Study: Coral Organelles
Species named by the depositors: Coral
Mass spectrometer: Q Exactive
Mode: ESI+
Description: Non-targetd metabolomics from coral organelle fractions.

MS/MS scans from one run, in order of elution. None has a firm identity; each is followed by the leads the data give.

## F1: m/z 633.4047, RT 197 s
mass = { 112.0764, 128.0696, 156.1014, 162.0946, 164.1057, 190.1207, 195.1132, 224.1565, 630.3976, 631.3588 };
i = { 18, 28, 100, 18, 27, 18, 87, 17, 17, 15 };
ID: Fragments with one fitting formula: 112.0764 C6H10NO+.

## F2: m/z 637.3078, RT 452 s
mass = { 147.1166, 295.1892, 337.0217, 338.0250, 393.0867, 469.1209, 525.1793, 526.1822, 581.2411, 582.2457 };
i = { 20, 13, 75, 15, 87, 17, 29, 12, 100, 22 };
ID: Tentative composition C33H51O8P2+. Estimated probability 0.58.
Ranked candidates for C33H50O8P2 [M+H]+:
  CC(C)(C)c1ccc(OP2(=O)OCC3(CO2)COP(=O)(Oc2ccc(C(C)(C)C)cc2C(C)(C)C)OC3)c(C(C)(C)C)c1 (47%)
  something else (53%)
Fragment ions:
  147.1166: C11H15+
  393.0867: C15H23O8P2+
  525.1793: C25H35O8P2+
  581.2411: C29H43O8P2+ loss of C4H8

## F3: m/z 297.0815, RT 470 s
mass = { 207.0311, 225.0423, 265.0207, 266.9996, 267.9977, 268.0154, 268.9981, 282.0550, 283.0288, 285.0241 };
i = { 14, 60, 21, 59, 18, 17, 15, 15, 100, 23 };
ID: No annotation.

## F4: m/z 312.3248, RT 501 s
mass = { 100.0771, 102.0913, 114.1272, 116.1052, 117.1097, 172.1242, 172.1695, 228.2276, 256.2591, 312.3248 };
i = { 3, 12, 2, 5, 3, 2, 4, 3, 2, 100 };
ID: Fragments with one fitting formula: 172.1695 C10H22NO+, 114.1272 C7H16N+, 102.0913 C5H12NO+.

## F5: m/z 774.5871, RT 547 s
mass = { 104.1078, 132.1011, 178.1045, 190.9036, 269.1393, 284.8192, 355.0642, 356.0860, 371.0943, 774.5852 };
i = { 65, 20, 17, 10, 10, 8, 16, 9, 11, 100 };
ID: Tentative composition C46H80NO8+.
Fragment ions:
  104.1078: C5H14NO+
  132.1011: C6H14NO2+
  269.1393: C14H21O5+
  774.5852: C46H80NO8+ precursor
